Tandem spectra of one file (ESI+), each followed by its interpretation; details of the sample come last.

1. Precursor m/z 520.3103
top (above 70% of base peak): 203.1790 [C15H23+]
high (30-70%): 443.2591, 441.2859 [C24H41O7+ (CH5NO3 lost)], 383.2465 [C24H33NO3+•], 323.2262, 263.2019
mid (10-30%): 517.3598, 465.2445, 444.2733 [C23H40O8+•], 442.2919, 403.2468 [C24H35O5+], 381.2650 [C22H37O5+], 324.2235, 321.2428 [C20H33O3+], 261.2218 [C18H29O+], 243.2117 [C18H27+], 147.1168 [C11H15+], 119.0856 [C9H11+]
Annotation?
Ion formula C25H46NO10+; adduct and structure open. A better scan would help confirm this. Estimated probability 0.94. Observed at 5.8 min.

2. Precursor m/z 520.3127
top (above 70% of base peak): 443.2646 [C23H39O8+ (C2H7NO2 lost)]
high (30-70%): 383.2433 [C21H35O6+], 323.2241 [C22H29NO+•], 263.1995 [C17H27O2+], 203.1797 [C15H23+]
mid (10-30%): 468.7989, 444.2709, 442.2847, 441.2876, 381.2625 [C22H37O5+], 321.2443 [C23H31N+•], 264.2059, 261.2270, 204.1839, 161.1345, 147.1199, 121.1024, 95.0865
What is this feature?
Ion formula C25H46NO10+; adduct and structure open. A better scan would help confirm this. Estimated probability 0.94. Observed at 5.8 min.

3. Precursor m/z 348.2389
top (above 70% of base peak): 151.1485 [C11H19+]
high (30-70%): 271.1937, 95.0857 [C7H11+]
mid (10-30%): 211.1699 [C13H23O2+]
low (below 10%): 346.2729, 273.1842, 272.1922, 270.2066 [C15H28NO3+ (C2H6O3 lost)], 233.0729, 225.0644, 209.1898 [C14H25O+], 191.1855, 152.1505, 151.1270, 127.1126, 111.1140, 108.0869, 82.0737
Best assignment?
Best ion formula, uncertain: C17H34NO6+. A better scan would help confirm this. Estimated probability 0.89. Observed at 5.8 min.

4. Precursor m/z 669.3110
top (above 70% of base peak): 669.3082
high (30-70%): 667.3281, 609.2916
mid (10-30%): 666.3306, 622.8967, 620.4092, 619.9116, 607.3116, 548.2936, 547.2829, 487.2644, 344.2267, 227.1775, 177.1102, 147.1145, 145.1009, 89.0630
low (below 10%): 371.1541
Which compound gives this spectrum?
Best ion formula, uncertain: C31H50NaO14+. A better scan would help confirm this. Observed at 5.8 min.

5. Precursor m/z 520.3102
top (above 70% of base peak): 443.2639 [C23H39O8+ (C2H7NO2 lost)], 383.2440, 203.1780 [C15H23+]
high (30-70%): 444.2716 [C23H40O8+•], 323.2225 [C19H31O4+], 263.2009 [C17H27O2+], 147.1174 [C11H15+], 133.1026
mid (10-30%): 465.2502, 441.2867, 324.2294 [C19H32O4+•], 321.2433 [C20H33O3+], 264.2042, 261.2195 [C18H29O+], 204.1829, 161.1310, 121.1029, 119.0841
Identity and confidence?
Ion formula C25H46NO10+; adduct and structure open. A better scan would help confirm this. Estimated probability 0.94. Observed at 5.8 min.

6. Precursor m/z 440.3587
top (above 70% of base peak): 423.3315 [C22H47O7+ (NH3 lost)]
high (30-70%): 440.3578 [C22H50NO7+ (precursor)], 283.1758 [C12H27O7+], 89.0605 [C4H9O2+]
mid (10-30%): 424.3387, 284.1783, 133.0872
low (below 10%): 438.2541, 379.2046, 273.2461, 261.2183, 239.1544, 227.1995 [C14H27O2+], 221.1464, 203.1815, 185.1923, 177.1131, 161.1296
Identity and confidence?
Ion C22H50NO7+, likely [M+NH4]+ of C22H46O7; structure open. Likely class: Organooxygen compounds. A better scan would help confirm this. Estimated probability 0.92. Observed at 5.9 min.
Ranked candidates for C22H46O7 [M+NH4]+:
CCCCCCCCCCOCCOCCOCCOCCOCCOCCO 37%
CCCCCCCCC(C)OCCOCCOCCOCCOCCOCCO (in silico) 4%
CCCCCC(CCC)COCCOCCOCCOCCOCCOCCO 4%
something else 55%

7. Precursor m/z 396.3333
top (above 70% of base peak): 379.3075, 239.1495 [C10H23O6+]
high (30-70%): 89.0594 [C4H9O2+]
mid (10-30%): 380.3084, 177.1124, 133.0849
low (below 10%): 396.3379, 381.3149, 240.1519, 238.7401, 196.0589, 195.1235 [C8H19O5+], 151.0929, 141.1641, 124.0797, 109.1014, 107.0697, 85.1001 [C6H13+]
Which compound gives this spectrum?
Tentatively 2-[2-[2-[2-(2-decoxyethoxy)ethoxy]ethoxy]ethoxy]ethanol, CCCCCCCCCCOCCOCCOCCOCCOCCO or a related isomer (C20H42O6, [M+NH4]+). Likely class: Organooxygen compounds. Estimated probability 0.54. Observed at 5.9 min.
Ranked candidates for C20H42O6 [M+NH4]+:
2-[2-[2-[2-(2-decoxyethoxy)ethoxy]ethoxy]ethoxy]ethanol, CCCCCCCCCCOCCOCCOCCOCCOCCO 54%
CCCCC(C)CCCCOCCOCCOCCOCCOCCO 6%
CCCCCC(CCC)COCCOCCOCCOCCOCCO 4%
something else 36%

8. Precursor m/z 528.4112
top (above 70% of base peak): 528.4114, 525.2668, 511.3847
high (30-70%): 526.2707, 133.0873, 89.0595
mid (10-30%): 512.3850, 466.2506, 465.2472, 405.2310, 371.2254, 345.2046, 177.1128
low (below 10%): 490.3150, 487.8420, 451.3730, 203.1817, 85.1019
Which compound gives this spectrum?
Ion C26H58NO9+, likely [M+NH4]+ of C26H54O9; structure open. Observed at 5.9 min.

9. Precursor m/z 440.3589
top (above 70% of base peak): 423.3317 [C22H47O7+ (NH3 lost)]
high (30-70%): 440.3597 [C22H50NO7+ (precursor)], 283.1734 [C12H27O7+]
mid (10-30%): 424.3354, 379.2099, 177.1121, 133.0859, 89.0604 [C4H9O2+]
low (below 10%): 438.2506, 284.1737, 239.1490, 229.2176, 203.1787 [C15H23+], 185.1904 [C12H25O+], 177.1626 [C13H21+], 121.1016, 117.0907, 85.1016 [C6H13+]
Best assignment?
Tentatively CCCCCCCCCCOCCOCCOCCOCCOCCOCCO or a related isomer (C22H46O7, [M+NH4]+). Likely class: Organooxygen compounds. Estimated probability 0.62. Observed at 5.9 min.
Ranked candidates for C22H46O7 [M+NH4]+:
CCCCCCCCCCOCCOCCOCCOCCOCCOCCO 62%
CC(C)CCCCCCCOCCOCCOCCOCCOCCOCCO 5%
CCCCCC(CCC)COCCOCCOCCOCCOCCOCCO 3%
something else 30%

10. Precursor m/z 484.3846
top (above 70% of base peak): 484.3840 [C24H54NO8+ (precursor)], 467.3573 [C24H51O8+ (NH3 lost)]
high (30-70%): 468.3617, 133.0863, 89.0600 [C4H9O2+]
mid (10-30%): 327.2013 [C14H31O8+], 177.1107
low (below 10%): 469.3586, 328.2041, 310.3091, 283.1739, 273.2446, 239.1471, 230.2200, 229.2164, 221.1368, 185.1863, 85.1018
What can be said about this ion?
Tentatively CCCCCCCCCCOCCOCCOCCOCCOCCOCCOCCO or a related isomer (C24H50O8, [M+NH4]+). Likely class: Organooxygen compounds. Estimated probability 0.57. Observed at 5.9 min.
Ranked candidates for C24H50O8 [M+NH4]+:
CCCCCCCCCCOCCOCCOCCOCCOCCOCCOCCO 57%
CC(C)CCCCCCCOCCOCCOCCOCCOCCOCCOCCO 6%
something else 37%

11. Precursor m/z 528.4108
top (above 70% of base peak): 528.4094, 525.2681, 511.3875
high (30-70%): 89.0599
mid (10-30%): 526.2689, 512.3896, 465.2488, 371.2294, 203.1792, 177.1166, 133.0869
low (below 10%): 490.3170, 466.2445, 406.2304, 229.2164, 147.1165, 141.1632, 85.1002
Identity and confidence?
Best ion formula, uncertain: C26H58NO9+. A better scan would help confirm this. Observed at 5.9 min.

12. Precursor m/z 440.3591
top (above 70% of base peak): 423.3314 [C22H47O7+ (NH3 lost)]
high (30-70%): 283.1779
mid (10-30%): 440.3615 [C22H50NO7+ (precursor)], 424.3367, 379.2044, 177.1634 [C13H21+], 133.0862, 89.0603 [C4H9O2+]
low (below 10%): 380.2053, 284.1799, 273.2405, 229.2169 [C14H29O2+], 177.1128, 135.1157 [C10H15+], 121.1006 [C9H13+], 93.0710, 90.0644, 85.1024
What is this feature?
Tentatively CCCCCCCCCCOCCOCCOCCOCCOCCOCCO or a related isomer (C22H46O7, [M+NH4]+). Likely class: Organooxygen compounds. Estimated probability 0.61. Observed at 5.9 min.
Ranked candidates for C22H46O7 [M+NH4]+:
CCCCCCCCCCOCCOCCOCCOCCOCCOCCO 61%
CC(C)CCCCCCCOCCOCCOCCOCCOCCOCCO 5%
CCCCCC(CCC)COCCOCCOCCOCCOCCOCCO 3%
something else 31%

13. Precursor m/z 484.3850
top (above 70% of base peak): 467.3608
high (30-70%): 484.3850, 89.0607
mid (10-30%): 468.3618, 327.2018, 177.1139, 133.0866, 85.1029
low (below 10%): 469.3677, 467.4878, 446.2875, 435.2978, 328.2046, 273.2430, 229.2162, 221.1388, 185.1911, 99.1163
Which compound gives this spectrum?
Best ion formula, uncertain: C24H54NO8+. A better scan would help confirm this. Observed at 5.9 min.

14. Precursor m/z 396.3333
top (above 70% of base peak): 379.3063 [C20H43O6+ (NH3 lost)]
high (30-70%): 239.1512, 89.0601 [C4H9O2+]
mid (10-30%): 396.3372, 380.3073, 177.1128, 133.0860
low (below 10%): 394.2159, 381.3162, 317.2834, 300.3235, 296.2997, 273.2445, 247.2271, 240.1496, 230.2363, 229.2117, 85.1016 [C6H13+]
What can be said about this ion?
Tentatively 2-[2-[2-[2-(2-decoxyethoxy)ethoxy]ethoxy]ethoxy]ethanol, CCCCCCCCCCOCCOCCOCCOCCOCCO or a related isomer (C20H42O6, [M+NH4]+). Likely class: Organooxygen compounds. A better scan would help confirm this. Estimated probability 0.51. Observed at 5.9 min.
Ranked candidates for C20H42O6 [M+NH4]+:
2-[2-[2-[2-(2-decoxyethoxy)ethoxy]ethoxy]ethoxy]ethanol, CCCCCCCCCCOCCOCCOCCOCCOCCO 51%
CCCCC(C)CCCCOCCOCCOCCOCCOCCO 6%
CCCCCC(CCC)COCCOCCOCCOCCOCCO 4%
something else 39%

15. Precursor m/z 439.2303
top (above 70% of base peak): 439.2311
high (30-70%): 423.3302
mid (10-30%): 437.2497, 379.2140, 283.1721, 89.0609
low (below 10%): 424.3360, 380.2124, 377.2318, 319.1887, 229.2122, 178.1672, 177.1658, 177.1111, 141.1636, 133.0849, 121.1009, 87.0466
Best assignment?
Best ion formula, uncertain: C21H36NaO8+. A better scan would help confirm this. Observed at 5.9 min.

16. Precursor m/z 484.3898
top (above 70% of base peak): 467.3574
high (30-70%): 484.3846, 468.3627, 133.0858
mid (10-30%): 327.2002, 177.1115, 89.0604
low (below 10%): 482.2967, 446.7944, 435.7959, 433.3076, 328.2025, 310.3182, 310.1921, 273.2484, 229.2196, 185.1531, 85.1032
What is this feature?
Fragments with one fitting formula: 89.0604 C4H9O2+. Often a marker: 89.0604 (polyethylene glycol unit); isomers are possible. No formula scored well. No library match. Observed at 5.9 min.

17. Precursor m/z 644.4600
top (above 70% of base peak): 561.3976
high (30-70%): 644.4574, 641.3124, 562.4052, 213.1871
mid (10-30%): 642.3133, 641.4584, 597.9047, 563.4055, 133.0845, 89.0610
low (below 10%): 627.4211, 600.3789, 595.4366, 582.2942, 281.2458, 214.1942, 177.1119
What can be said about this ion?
Ion formula C31H66NO12+; adduct and structure open. A better scan would help confirm this. Observed at 5.9 min.

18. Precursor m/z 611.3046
top (above 70% of base peak): 611.3049 [C29H48NaO12+ (precursor)]
high (30-70%): 609.3272
mid (10-30%): 551.2813 [C27H44NaO10+ (C2H4O2 lost)]
low (below 10%): 573.4133, 552.2872, 550.3108 [C28H47NaO9+•], 549.3018 [C28H46NaO9+ (CH2O3 lost)], 491.2631, 489.2881 [C21H45O12+], 431.2411 [C23H36NaO6+], 225.1826 [C12H26NaO2+], 221.1441, 177.1115, 159.1180, 133.0846, 131.0882, 124.0809, 89.0598 [C4H9O2+]
Best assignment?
Best ion formula, uncertain: C29H48NaO12+. A better scan would help confirm this. Estimated probability 0.86. Observed at 5.9 min.

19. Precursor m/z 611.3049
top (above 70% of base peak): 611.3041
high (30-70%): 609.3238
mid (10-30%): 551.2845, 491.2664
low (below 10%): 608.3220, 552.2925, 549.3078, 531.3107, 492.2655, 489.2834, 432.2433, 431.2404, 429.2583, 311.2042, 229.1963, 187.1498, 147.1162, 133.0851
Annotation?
Best ion formula, uncertain: C29H48NaO12+. A better scan would help confirm this. Observed at 5.9 min.

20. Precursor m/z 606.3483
top (above 70% of base peak): 529.3052, 229.1945 [C17H25+]
high (30-70%): 604.4085, 603.4052, 556.8423, 556.3513, 469.2874, 409.2585 [C23H37O6+], 349.2340, 173.1323 [C13H17+], 147.1159 [C11H15+]
mid (10-30%): 606.3534 [C29H52NO12+ (precursor)], 549.2964, 230.1998, 159.1159 [C12H15+], 133.0853, 119.0876, 89.0597 [C4H9O2+]
What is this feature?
Best ion formula, uncertain: C29H52NO12+. A better scan would help confirm this. Estimated probability 0.77. Observed at 5.9 min.

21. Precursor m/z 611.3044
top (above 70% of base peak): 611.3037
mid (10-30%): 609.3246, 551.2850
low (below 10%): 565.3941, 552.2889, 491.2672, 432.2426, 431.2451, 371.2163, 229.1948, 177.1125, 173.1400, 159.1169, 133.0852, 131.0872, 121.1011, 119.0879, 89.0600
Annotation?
Best ion formula, uncertain: C29H48NaO12+. A better scan would help confirm this. Observed at 6.0 min.

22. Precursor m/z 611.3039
top (above 70% of base peak): 611.3041 [C29H48NaO12+ (precursor)]
mid (10-30%): 609.3253, 551.2831
low (below 10%): 608.3271, 552.2853, 550.3031, 492.2634, 491.2647 [C27H39O8+], 432.2456, 431.2417 [C23H36NaO6+], 371.2229, 229.1950 [C17H25+], 177.1116, 173.1327 [C13H17+], 145.0984, 133.0845, 89.0603 [C4H9O2+], 87.0439 [C4H7O2+]
Annotation?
Best ion formula, uncertain: C29H48NaO12+. A better scan would help confirm this. Estimated probability 0.80. Observed at 6.0 min.

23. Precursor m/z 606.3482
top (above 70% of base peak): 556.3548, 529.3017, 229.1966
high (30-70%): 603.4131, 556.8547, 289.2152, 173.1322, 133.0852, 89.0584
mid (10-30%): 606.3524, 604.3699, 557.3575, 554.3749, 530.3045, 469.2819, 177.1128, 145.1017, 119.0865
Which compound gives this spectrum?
Best ion formula, uncertain: C29H52NO12+. A better scan would help confirm this. Observed at 6.0 min.

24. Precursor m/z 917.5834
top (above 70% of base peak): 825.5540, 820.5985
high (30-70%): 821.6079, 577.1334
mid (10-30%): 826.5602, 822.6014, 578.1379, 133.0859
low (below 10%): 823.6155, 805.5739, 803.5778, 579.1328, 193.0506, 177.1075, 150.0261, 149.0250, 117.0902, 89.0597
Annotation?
Fragments with one fitting formula: 89.0597 C4H9O2+. No formula scored well. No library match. Observed at 6.0 min.

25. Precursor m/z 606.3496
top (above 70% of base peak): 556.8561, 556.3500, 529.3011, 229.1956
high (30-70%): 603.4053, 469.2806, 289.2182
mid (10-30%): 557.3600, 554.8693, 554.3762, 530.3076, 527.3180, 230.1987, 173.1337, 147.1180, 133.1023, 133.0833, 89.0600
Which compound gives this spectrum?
Best ion formula, uncertain: C29H52NO12+. A better scan would help confirm this. Observed at 6.0 min.

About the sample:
Sample origin: Homo sapiens
MS platform: maXis impact HD
Study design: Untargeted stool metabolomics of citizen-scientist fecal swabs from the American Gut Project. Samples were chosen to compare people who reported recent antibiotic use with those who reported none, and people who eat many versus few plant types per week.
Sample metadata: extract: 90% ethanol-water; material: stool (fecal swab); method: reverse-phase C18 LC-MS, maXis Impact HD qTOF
Data set: American Gut Phase 1 - Metabolomics
